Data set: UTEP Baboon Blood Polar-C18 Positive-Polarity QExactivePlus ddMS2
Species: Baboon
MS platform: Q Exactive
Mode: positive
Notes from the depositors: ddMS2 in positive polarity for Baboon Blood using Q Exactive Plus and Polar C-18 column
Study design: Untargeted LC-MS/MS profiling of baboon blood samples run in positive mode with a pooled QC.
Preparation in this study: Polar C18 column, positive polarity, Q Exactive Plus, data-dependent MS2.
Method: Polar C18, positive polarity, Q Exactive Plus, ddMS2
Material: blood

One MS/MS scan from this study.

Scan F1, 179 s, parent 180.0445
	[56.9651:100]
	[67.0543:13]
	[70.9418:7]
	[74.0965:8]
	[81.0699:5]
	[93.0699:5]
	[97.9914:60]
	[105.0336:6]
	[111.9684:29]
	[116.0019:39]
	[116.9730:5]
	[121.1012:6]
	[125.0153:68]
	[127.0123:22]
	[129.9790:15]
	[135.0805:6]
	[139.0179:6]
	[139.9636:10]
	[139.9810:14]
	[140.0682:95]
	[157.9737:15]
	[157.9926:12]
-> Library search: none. Formula: undetermined.
